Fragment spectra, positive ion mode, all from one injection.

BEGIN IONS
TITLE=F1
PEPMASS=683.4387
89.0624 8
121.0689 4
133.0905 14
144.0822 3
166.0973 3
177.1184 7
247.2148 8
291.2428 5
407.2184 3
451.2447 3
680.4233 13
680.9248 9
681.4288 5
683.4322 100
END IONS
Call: Best ion formula, uncertain: C35H64NaO11+. This scan alone may not settle the call. Retention 7.0 min.

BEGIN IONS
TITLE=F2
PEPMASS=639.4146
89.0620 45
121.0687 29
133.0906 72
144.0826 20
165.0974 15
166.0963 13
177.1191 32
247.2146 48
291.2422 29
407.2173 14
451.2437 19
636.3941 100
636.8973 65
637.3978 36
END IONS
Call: Best ion formula, uncertain: C33H60NaO10+. This scan alone may not settle the call. Retention 7.0 min.

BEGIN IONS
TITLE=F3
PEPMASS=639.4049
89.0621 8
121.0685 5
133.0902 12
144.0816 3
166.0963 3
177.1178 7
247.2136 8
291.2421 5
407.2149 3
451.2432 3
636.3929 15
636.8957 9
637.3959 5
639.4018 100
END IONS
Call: Best ion formula, uncertain: C33H60NaO10+. This scan alone may not settle the call. Retention 7.0 min.

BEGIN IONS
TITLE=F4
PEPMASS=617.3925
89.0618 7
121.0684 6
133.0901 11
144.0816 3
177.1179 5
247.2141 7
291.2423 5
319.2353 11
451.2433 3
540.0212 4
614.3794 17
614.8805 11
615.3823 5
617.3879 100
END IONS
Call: Formula: undetermined. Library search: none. Retention 7.0 min.

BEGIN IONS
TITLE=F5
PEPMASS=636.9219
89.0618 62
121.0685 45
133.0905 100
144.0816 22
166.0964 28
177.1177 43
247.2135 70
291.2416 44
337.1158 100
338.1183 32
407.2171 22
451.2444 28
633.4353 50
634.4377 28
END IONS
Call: Formula: undetermined. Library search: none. Retention 7.0 min.

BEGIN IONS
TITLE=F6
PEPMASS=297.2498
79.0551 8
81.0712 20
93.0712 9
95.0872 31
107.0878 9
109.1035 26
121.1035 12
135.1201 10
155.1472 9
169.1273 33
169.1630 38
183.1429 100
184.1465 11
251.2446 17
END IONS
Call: Neutral losses: CH2O2 to 251.2446. Low-mass fragments fit 95.0872 C7H11+, 93.0712 C7H9+, 81.0712 C6H9+, 79.0551 C6H7+. Formula: undetermined. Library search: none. Retention 7.1 min.

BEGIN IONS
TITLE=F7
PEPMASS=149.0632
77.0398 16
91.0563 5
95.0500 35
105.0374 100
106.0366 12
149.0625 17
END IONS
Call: Tentative formulas, best first: C6H13O2S+, score 0.58. Under C6H13O2S+: assigned ions: 105.0374 C4H9OS+, 95.0500 C6H7O+, 91.0563 C4H11S+, 77.0398 C6H5+. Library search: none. Retention 7.1 min.

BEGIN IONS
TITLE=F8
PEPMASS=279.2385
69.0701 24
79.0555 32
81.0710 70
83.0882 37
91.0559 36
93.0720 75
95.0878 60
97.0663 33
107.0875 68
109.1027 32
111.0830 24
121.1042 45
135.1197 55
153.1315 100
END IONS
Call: Low-mass fragments fit 79.0555 C6H7+, 69.0701 C5H9+. Formula: undetermined. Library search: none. Retention 7.1 min.

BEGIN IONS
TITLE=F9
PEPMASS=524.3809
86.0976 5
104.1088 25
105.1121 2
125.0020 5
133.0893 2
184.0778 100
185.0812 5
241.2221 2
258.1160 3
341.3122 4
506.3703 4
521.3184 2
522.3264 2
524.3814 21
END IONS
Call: Low-mass fragments fit 104.1088 C5H14NO+, 86.0976 C5H12N+. Commonly read as 104.1088 (choline), though other structures fit. Formula: undetermined. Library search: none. Retention 7.1 min.

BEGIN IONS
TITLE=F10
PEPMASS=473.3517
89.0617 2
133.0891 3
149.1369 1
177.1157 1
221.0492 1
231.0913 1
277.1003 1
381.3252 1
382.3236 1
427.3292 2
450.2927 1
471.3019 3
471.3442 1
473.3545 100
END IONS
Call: Low-mass fragments fit 89.0617 C4H9O2+. Commonly read as 89.0617 (polyethylene glycol unit), though other structures fit. Formula: undetermined. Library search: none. Retention 7.2 min.

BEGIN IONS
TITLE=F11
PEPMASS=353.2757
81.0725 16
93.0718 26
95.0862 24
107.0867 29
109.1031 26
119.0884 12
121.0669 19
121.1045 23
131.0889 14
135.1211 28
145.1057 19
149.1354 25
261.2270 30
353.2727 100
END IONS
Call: Low-mass fragments fit 109.1031 C8H13+, 107.0867 C8H11+, 95.0862 C7H11+, 93.0718 C7H9+. Formula: undetermined. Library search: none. Retention 7.2 min.

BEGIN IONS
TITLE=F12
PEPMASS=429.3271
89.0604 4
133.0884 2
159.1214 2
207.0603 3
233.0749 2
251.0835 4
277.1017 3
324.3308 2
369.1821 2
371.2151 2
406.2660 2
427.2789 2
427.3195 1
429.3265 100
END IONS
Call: Low-mass fragments fit 89.0604 C4H9O2+. Commonly read as 89.0604 (polyethylene glycol unit), though other structures fit. Formula: undetermined. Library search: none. Retention 7.2 min.

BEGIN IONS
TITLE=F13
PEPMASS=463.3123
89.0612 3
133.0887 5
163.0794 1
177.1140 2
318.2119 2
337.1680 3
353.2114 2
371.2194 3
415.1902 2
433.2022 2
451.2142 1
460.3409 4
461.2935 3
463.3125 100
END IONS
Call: Best ion formula, uncertain: C24H44N2NaO5+. Another ion of the same compound would help confirm this. Retention 7.2 min.

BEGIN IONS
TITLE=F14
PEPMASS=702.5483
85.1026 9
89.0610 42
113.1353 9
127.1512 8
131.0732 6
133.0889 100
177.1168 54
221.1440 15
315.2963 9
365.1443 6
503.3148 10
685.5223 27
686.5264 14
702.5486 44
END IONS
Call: Neutral losses: NH3 to 685.5223. Low-mass fragments fit 89.0610 C4H9O2+, 85.1026 C6H13+. Commonly read as 89.0610 (polyethylene glycol unit), though other structures fit. Tentative formulas, best first: C39H76NO9+, score 0.29. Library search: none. Retention 7.2 min.

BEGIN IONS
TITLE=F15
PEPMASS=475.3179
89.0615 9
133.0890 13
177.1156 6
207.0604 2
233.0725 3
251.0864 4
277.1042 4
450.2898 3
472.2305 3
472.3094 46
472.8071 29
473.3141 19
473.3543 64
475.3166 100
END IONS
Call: Best ion formula, uncertain: C27H43N2O5+. This spectrum alone may not be enough to confirm it. Some main peaks are unassigned, so the spectrum may be mixed. Retention 7.2 min.

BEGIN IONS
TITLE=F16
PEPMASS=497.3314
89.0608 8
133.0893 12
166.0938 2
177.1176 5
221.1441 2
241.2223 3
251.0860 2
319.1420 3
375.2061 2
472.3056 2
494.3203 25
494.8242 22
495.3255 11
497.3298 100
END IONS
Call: Low-mass fragments fit 89.0608 C4H9O2+. Commonly read as 89.0608 (polyethylene glycol unit), though other structures fit. Formula: undetermined. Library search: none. Retention 7.2 min.

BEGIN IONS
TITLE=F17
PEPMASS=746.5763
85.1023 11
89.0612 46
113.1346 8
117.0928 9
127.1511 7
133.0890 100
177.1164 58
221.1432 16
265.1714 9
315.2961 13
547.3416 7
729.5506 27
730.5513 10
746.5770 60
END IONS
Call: Neutral losses: NH3 to 729.5506. Low-mass fragments fit 117.0928 C6H13O2+, 113.1346 C8H17+, 89.0612 C4H9O2+, 85.1023 C6H13+. Commonly read as 89.0612 (polyethylene glycol unit), though other structures fit. Tentative formulas, best first: C41H80NO10+, score 0.39. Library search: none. Retention 7.2 min.

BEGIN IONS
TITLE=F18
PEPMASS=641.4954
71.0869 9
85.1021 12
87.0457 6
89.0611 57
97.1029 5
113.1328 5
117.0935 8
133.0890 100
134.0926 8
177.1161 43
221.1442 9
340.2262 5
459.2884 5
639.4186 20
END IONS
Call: Low-mass fragments fit 113.1328 C8H17+, 97.1029 C7H13+, 89.0611 C4H9O2+, 87.0457 C4H7O2+, 85.1021 C6H13+, 71.0869 C5H11+. Commonly read as 89.0611 (polyethylene glycol unit), though other structures fit. Formula: undetermined. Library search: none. Retention 7.3 min.

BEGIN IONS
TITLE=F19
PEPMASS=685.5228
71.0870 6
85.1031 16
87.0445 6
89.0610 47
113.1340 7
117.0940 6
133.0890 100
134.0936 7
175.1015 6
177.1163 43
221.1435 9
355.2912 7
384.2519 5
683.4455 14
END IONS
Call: Low-mass fragments fit 113.1340 C8H17+, 89.0610 C4H9O2+, 87.0445 C4H7O2+, 85.1031 C6H13+, 71.0870 C5H11+. Commonly read as 89.0610 (polyethylene glycol unit), though other structures fit. Formula: undetermined. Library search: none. Retention 7.3 min.

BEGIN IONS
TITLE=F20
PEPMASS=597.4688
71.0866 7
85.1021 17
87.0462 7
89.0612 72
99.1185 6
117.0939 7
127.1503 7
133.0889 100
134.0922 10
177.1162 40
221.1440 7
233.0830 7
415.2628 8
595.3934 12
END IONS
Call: Low-mass fragments fit 99.1185 C7H15+, 89.0612 C4H9O2+, 85.1021 C6H13+, 71.0866 C5H11+. Commonly read as 89.0612 (polyethylene glycol unit), though other structures fit. Formula: undetermined. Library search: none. Retention 7.3 min.

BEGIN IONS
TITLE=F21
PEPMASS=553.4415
71.0856 9 C5H11+
85.1023 16 C6H13+
87.0443 7 C4H7O2+
89.0607 68
111.1186 7 C8H15+
117.0936 6
133.0888 100
177.1162 45
184.0784 11
221.1444 6
318.2120 5
333.1941 7
371.2366 9 C15H35N2O8+
551.3652 15
END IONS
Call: Best ion formula, uncertain: C28H61N2O8+. Another ion of the same compound would help confirm this. (p = 0.87). Retention 7.3 min.

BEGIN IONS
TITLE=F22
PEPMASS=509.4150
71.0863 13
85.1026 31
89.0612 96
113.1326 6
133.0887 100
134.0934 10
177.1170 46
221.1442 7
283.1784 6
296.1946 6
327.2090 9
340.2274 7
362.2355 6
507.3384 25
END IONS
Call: Low-mass fragments fit 113.1326 C8H17+, 89.0612 C4H9O2+, 85.1026 C6H13+, 71.0863 C5H11+. Commonly read as 89.0612 (polyethylene glycol unit), though other structures fit. Formula: undetermined. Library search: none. Retention 7.3 min.

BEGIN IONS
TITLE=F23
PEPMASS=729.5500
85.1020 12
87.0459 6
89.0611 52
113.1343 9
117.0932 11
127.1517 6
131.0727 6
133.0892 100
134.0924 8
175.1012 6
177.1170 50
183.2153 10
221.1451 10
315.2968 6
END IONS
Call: Low-mass fragments fit 113.1343 C8H17+, 89.0611 C4H9O2+, 87.0459 C4H7O2+, 85.1020 C6H13+. Commonly read as 89.0611 (polyethylene glycol unit), though other structures fit. Formula: undetermined. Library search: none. Retention 7.3 min.

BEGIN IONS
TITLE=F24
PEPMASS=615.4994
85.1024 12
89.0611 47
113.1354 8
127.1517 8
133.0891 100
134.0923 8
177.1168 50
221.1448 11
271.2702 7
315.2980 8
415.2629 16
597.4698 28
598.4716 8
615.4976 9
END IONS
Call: Low-mass fragments fit 89.0611 C4H9O2+, 85.1024 C6H13+. Commonly read as 89.0611 (polyethylene glycol unit), though other structures fit. Formula: undetermined. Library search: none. Retention 7.4 min.

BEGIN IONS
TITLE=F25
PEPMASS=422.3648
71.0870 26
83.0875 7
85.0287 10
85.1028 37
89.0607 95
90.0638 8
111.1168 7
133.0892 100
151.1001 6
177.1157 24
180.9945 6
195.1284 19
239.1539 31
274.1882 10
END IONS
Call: Low-mass fragments fit 111.1168 C8H15+, 89.0607 C4H9O2+, 85.1028 C6H13+, 83.0875 C6H11+, 71.0870 C5H11+. Commonly read as 89.0607 (polyethylene glycol unit), though other structures fit. Formula: undetermined. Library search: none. Retention 7.4 min.

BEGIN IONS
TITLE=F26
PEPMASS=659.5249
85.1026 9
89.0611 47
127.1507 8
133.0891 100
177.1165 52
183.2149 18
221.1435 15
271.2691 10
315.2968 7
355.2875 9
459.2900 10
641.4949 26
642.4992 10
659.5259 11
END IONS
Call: Low-mass fragments fit 89.0611 C4H9O2+, 85.1026 C6H13+. Commonly read as 89.0611 (polyethylene glycol unit), though other structures fit. Formula: undetermined. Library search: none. Retention 7.4 min.

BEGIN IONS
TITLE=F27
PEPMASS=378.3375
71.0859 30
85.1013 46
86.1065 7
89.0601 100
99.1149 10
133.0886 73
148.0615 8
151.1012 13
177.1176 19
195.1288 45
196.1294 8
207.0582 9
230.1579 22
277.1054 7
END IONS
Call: Low-mass fragments fit 89.0601 C4H9O2+, 85.1013 C6H13+, 71.0859 C5H11+. Commonly read as 89.0601 (polyethylene glycol unit), though other structures fit. Formula: undetermined. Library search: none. Retention 7.4 min.

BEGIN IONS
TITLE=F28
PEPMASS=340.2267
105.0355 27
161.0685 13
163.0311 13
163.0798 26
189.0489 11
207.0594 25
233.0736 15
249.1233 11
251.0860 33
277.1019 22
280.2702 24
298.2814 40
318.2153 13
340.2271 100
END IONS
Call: Formula: undetermined. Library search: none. Retention 7.5 min.

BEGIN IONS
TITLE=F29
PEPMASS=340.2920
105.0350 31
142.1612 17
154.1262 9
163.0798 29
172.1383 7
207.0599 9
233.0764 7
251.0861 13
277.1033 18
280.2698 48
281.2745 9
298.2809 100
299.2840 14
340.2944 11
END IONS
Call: Neutral losses: C2H2O to 298.2809, C2H4O2 to 280.2698. Low-mass fragments fit 142.1612 C9H20N+. Formula: undetermined. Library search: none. Retention 7.5 min.

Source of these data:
Sample origin: Homo sapiens
Acquired on: maXis
Preparation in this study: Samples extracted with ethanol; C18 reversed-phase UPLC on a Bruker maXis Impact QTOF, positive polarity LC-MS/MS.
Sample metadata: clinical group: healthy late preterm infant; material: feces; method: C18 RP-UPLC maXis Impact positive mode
